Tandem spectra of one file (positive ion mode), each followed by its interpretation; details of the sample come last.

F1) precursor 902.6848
409.367 100 C26H49O3+
410.372 30
686.608 6
704.616 44 C44H82NO5+
705.625 18 C41H85O8+
722.630 77 C44H84NO6+
723.635 32
724.634 6
740.640 23 C44H86NO7+
741.641 10
848.659 5 C50H90NO9+ loss of 3 H2O
866.674 4 C50H92NO10+ loss of 2 H2O
884.682 36 C50H94NO11+ loss of H2O
885.684 23
886.688 4
902.692 10 C50H96NO12+ (precursor)
Call: A weak lead: HexCer 44:2;O6, C50H95NO12, [M+H]+. Retention time: 14.5 min.

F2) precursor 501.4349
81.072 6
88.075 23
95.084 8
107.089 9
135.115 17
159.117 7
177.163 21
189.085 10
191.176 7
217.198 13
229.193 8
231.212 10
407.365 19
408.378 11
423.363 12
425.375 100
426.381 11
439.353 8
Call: Small ions: 88.075 C4H10NO+, 81.072 C6H9+. Retention time: 14.4 min.

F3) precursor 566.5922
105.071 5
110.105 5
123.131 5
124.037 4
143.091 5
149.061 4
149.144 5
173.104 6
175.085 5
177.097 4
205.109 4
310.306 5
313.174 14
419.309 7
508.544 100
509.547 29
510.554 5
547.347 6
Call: Ranked ion formulas (unconfirmed): C37H76NO2+ (score 0.23, explains 39%). Retention time: 14.8 min.

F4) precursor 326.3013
81.071 26 C6H9+
97.101 26 C7H13+
109.100 23 C8H13+
111.079 14 C7H11O+
121.100 22 C9H13+
133.098 23
135.117 17 C10H15+
137.096 15 C9H13O+
147.116 15 C11H15+
151.112 19 C10H15O+
161.129 22
167.145 15
179.178 16 C13H23+
245.225 100 C18H29+ loss of C2H11NO2
246.228 27
263.235 97 C18H31O+ loss of C2H9NO
264.242 23
309.278 26 C20H37O2+ loss of NH3
Call: Likely formula C20H36O2 ([M+NH4]+, ion C20H40NO2+). Class: Fatty Acyls. Retention time: 14.7 min.

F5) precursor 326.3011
83.086 20 C6H11+
95.086 33 C7H11+
97.101 18 C7H13+
107.085 20 C8H11+
109.100 45 C8H13+
119.085 21 C9H11+
135.115 22 C10H15+
137.133 21 C10H17+
149.132 21 C11H17+
161.133 27 C12H17+
165.128 24 C11H17O+
175.149 24 C13H19+
179.179 23 C13H23+
245.225 97 C18H29+ loss of C2H11NO2
246.226 22
263.236 100 C18H31O+ loss of C2H9NO
264.239 21
309.275 20 C20H37O2+ loss of NH3
Call: Likely formula C20H36O2 ([M+NH4]+, ion C20H40NO2+). Class: Fatty Acyls. A better scan would help confirm this. Retention time: 14.7 min.

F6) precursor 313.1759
123.079 4 C8H11O+
171.077 7
191.102 5
199.070 4
207.114 4 C16H15+
211.111 3 C15H15O+
213.109 3
217.087 6 C13H13O3+ loss of C7H12
217.122 4 C14H17O2+ loss of C6H8O
225.083 4
225.124 5 C16H17O+ loss of C4H8O2
267.182 6
271.133 4 C17H19O3+ loss of C3H6
271.167 3 C18H23O2+ loss of C2H2O
285.187 4 C19H25O2+ loss of CO
295.170 15 C20H23O2+ loss of H2O
296.171 5
313.177 100 C20H25O3+ (precursor)
Call: Ion formula probably C20H25O3+. A better scan would help confirm this. Retention time: 14.7 min.

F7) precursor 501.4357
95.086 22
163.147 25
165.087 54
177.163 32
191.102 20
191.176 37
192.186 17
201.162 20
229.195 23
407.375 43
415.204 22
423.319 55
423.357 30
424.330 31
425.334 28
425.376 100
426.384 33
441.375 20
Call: Small ions: 95.086 C7H11+. Retention time: 14.4 min.

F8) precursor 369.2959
71.087 6 C5H11+
99.044 24 C5H7O2+
127.038 100 C6H7O3+
128.041 6
145.049 22 C6H9O4+
257.171 5 C14H25O4+
Call: Likely formula C22H40O4 ([M+H]+, ion C22H41O4+). Retention time: 14.6 min.

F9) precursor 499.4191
88.077 100 C4H10NO+
89.080 19
121.100 15 C9H13+
123.114 11
149.130 25 C6H17N2O2+
159.116 9 C12H15+
163.147 9 C12H19+
191.180 8 C14H23+
203.174 8 C10H23N2O2+
231.205 14 C12H27N2O2+
272.250 10
423.364 41 C30H47O+ loss of C2H8N2O
424.355 21 C29H46NO+ loss of C3H9NO
441.367 53 C30H49O2+ loss of C2H6N2
442.378 10
481.369 12
497.372 36
499.422 45 C32H55N2O2+ (precursor)
Call: Ion formula probably C32H55N2O2+. Another ion of the same compound would help confirm this. Retention time: 14.9 min.

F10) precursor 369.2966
99.043 16 C5H7O2+
127.038 100 C6H7O3+
145.047 15
146.053 5
268.260 7
Call: Ion formula probably C22H41O4+. A better scan would help confirm this. Retention time: 14.7 min.

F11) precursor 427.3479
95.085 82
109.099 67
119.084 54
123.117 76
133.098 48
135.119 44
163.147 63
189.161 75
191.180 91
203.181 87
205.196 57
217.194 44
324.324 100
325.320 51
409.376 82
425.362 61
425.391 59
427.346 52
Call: Ion formula probably C29H45O2+. What was isolated is the M+2 isotope of that ion. Retention time: 14.6 min.

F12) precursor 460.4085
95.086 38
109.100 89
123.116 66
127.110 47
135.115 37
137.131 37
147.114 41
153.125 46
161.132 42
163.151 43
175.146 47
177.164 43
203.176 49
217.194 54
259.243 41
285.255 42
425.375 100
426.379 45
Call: Small ions: 95.086 C7H11+. Retention time: 14.6 min.

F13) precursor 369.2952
99.044 19 C5H7O2+
127.038 100 C6H7O3+
145.048 26 C6H9O4+
257.174 5 C14H25O4+
Call: Likely formula C22H40O4 ([M+H]+, ion C22H41O4+). Retention time: 14.7 min.

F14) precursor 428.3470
95.085 5 C7H11+
109.101 6 C8H13+
123.117 8 C9H15+
137.131 12 C10H17+
149.131 9 C11H17+
151.075 100 C9H11O2+
152.077 9
163.147 12 C12H19+
165.090 5 C10H13O2+
177.161 4 C13H21+
191.106 35 C12H15O2+
191.178 12 C14H23+
205.121 15 C13H17O2+
205.195 7 C15H25+
219.136 11 C14H19O2+
247.240 7 C18H31+
411.324 21 C28H43O2+ loss of NH3
412.326 7
Call: [M+NH4]+ of C28H42O2; probably gamma-Tocotrienol, CC(C)=CCCC(C)=CCCC(C)=CCCC1(C)CCc2cc(O)c(C)c(C)c2O1 or a near isomer. Class: Prenol lipids. A better scan would help confirm this. Retention time: 14.9 min.
Structure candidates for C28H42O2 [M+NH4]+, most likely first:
gamma-Tocotrienol, CC(C)=CCCC(C)=CCCC(C)=CCCC1(C)CCc2cc(O)c(C)c(C)c2O1 (30%)
beta-Tocotrienol, CC(C)=CCCC(C)=CCCC(C)=CCCC1(C)CCc2c(C)c(O)cc(C)c2O1 (20%)
CC(C)=CCCC(C)=CCCC(C)=CCCC1(C)CCc2c(cc(C)c(O)c2C)O1 (3%)
COc1ccc2c(c1C)CCC(C)(CCC=C(C)CCC=C(C)CCC=C(C)C)O2 (3%)
none of these (44%)

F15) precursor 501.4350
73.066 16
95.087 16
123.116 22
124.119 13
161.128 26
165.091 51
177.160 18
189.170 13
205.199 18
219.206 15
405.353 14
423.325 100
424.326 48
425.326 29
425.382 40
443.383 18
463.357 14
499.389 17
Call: Small ions: 95.087 C7H11+. Retention time: 14.3 min.

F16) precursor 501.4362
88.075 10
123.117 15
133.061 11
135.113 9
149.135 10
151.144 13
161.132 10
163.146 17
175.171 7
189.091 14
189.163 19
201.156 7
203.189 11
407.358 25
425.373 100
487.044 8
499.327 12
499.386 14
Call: Small ions: 123.117 C9H15+, 88.075 C4H10NO+. Retention time: 14.5 min.

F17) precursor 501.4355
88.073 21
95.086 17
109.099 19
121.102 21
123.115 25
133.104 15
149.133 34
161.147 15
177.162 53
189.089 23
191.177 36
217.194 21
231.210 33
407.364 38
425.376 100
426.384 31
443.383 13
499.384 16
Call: Small ions: 149.133 C11H17+, 121.102 C9H13+. Retention time: 14.4 min.

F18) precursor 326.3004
81.070 14 C6H9+
83.084 16 C6H11+
95.085 25 C7H11+
97.103 14 C7H13+
109.100 27 C8H13+
123.117 16 C9H15+
133.100 21 C10H13+
147.115 19 C11H15+
161.131 14 C12H17+
165.162 12 C12H21+
175.146 14 C13H19+
179.141 15 C12H19O+
179.179 25 C13H23+
189.161 15
245.224 100 C18H29+ loss of C2H11NO2
246.230 19
263.237 92 C18H31O+ loss of C2H9NO
309.276 12 C20H37O2+ loss of NH3
Call: Likely formula C20H36O2 ([M+NH4]+, ion C20H40NO2+). Class: Fatty Acyls. Retention time: 14.6 min.

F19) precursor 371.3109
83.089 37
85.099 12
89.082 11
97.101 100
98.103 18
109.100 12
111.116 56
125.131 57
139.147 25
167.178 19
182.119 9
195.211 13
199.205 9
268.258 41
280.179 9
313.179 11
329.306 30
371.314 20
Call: Small ions: 167.178 C12H23+, 139.147 C10H19+, 125.131 C9H17+, 111.116 C8H15+, 97.101 C7H13+, 85.099 C6H13+. Retention time: 14.4 min.

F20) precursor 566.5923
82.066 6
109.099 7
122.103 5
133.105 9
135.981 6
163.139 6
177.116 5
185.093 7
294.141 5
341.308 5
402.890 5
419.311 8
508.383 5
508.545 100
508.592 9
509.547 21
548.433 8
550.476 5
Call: Small ions: 82.066 C5H8N+. Ranked ion formulas (unconfirmed): C37H76NO2+ (score 0.21, explains 45%). Retention time: 14.8 min.

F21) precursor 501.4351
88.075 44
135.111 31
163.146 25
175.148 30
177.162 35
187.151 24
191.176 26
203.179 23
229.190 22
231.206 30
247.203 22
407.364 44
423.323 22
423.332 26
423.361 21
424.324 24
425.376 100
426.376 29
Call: Small ions: 135.111 C5H15N2O2+, 88.075 C4H10NO+. Retention time: 14.4 min.

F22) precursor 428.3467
81.071 5 C6H9+
95.086 5 C7H11+
109.100 9 C8H13+
123.115 5 C9H15+
137.132 13 C10H17+
149.132 9 C11H17+
151.074 100 C9H11O2+
152.078 10
163.147 11 C12H19+
165.091 5 C10H13O2+
191.105 36 C12H15O2+
191.178 14 C14H23+
205.121 14 C13H17O2+
205.194 9 C15H25+
219.136 9 C14H19O2+
247.242 6 C18H31+
411.325 21 C28H43O2+ loss of NH3
412.326 8
Call: [M+NH4]+ of C28H42O2; probably gamma-Tocotrienol, CC(C)=CCCC(C)=CCCC(C)=CCCC1(C)CCc2cc(O)c(C)c(C)c2O1 or a near isomer. Class: Prenol lipids. A better scan would help confirm this. Retention time: 14.9 min.
Structure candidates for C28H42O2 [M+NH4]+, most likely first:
gamma-Tocotrienol, CC(C)=CCCC(C)=CCCC(C)=CCCC1(C)CCc2cc(O)c(C)c(C)c2O1 (30%)
beta-Tocotrienol, CC(C)=CCCC(C)=CCCC(C)=CCCC1(C)CCc2c(C)c(O)cc(C)c2O1 (20%)
CC(C)=CCCC(C)=CCCC(C)=CCCC1(C)CCc2c(cc(C)c(O)c2C)O1 (3%)
COc1ccc2c(c1C)CCC(C)(CCC=C(C)CCC=C(C)CCC=C(C)C)O2 (3%)
none of these (44%)

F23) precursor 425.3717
81.071 15 C6H9+
95.085 20 C7H11+
109.100 21 C8H13+
135.116 15 C10H15+
137.132 28 C10H17+
149.131 24 C11H17+
163.148 16 C12H19+
165.090 100
166.096 14
191.177 21
203.179 13 C15H23+
205.119 16
205.193 14 C15H25+
217.196 14 C16H25+
231.137 17
365.337 13
407.368 15 C30H47+ loss of H2O
423.323 23
Call: Ion formula probably C30H49O+. Retention time: 14.3 min.

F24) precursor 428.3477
95.086 5 C7H11+
109.101 6 C8H13+
123.116 5 C9H15+
137.132 11 C10H17+
149.131 9 C11H17+
151.075 100 C9H11O2+
152.077 10
163.147 12 C12H19+
191.106 36 C12H15O2+
191.179 11 C14H23+
192.108 4
205.121 16 C13H17O2+
205.194 9 C15H25+
219.137 11 C14H19O2+
247.240 7 C18H31+
411.324 16 C28H43O2+ loss of NH3
412.327 6
Call: [M+NH4]+ of C28H42O2; probably gamma-Tocotrienol, CC(C)=CCCC(C)=CCCC(C)=CCCC1(C)CCc2cc(O)c(C)c(C)c2O1 or a near isomer. Class: Prenol lipids. Retention time: 14.9 min.
Structure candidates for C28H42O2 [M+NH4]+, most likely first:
gamma-Tocotrienol, CC(C)=CCCC(C)=CCCC(C)=CCCC1(C)CCc2cc(O)c(C)c(C)c2O1 (17%)
beta-Tocotrienol, CC(C)=CCCC(C)=CCCC(C)=CCCC1(C)CCc2c(C)c(O)cc(C)c2O1 (17%)
CC(C)=CCCC(C)=CCCC(C)=CCCC1(C)CCc2c(cc(C)c(O)c2C)O1 (4%)
COc1ccc2c(c1C)CCC(C)(CCC=C(C)CCC=C(C)CCC=C(C)C)O2 (3%)
none of these (59%)

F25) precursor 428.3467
81.071 10 C6H9+
95.087 6 C7H11+
109.102 8 C8H13+
123.117 7 C9H15+
137.133 10 C10H17+
149.134 7 C11H17+
151.074 100 C9H11O2+
152.080 7
163.149 8 C12H19+
191.106 40 C12H15O2+
191.178 13 C14H23+
192.109 5
205.121 6 C13H17O2+
205.197 8
219.138 13 C14H19O2+
247.240 7 C18H31+
411.324 27 C28H43O2+ loss of NH3
412.330 9
Call: [M+NH4]+ of C28H42O2; probably gamma-Tocotrienol, CC(C)=CCCC(C)=CCCC(C)=CCCC1(C)CCc2cc(O)c(C)c(C)c2O1 or a near isomer. Class: Prenol lipids. Retention time: 14.9 min.
Structure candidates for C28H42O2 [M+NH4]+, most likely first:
gamma-Tocotrienol, CC(C)=CCCC(C)=CCCC(C)=CCCC1(C)CCc2cc(O)c(C)c(C)c2O1 (17%)
beta-Tocotrienol, CC(C)=CCCC(C)=CCCC(C)=CCCC1(C)CCc2c(C)c(O)cc(C)c2O1 (17%)
CC(C)=CCCC(C)=CCCC(C)=CCCC1(C)CCc2c(cc(C)c(O)c2C)O1 (4%)
COc1ccc2c(c1C)CCC(C)(CCC=C(C)CCC=C(C)CCC=C(C)C)O2 (3%)
none of these (59%)

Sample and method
Instrument: Maxis II q-TOF
Preparation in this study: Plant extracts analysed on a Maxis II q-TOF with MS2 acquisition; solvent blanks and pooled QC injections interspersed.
This injection: run type: pooled QC
Project: Various plant parts
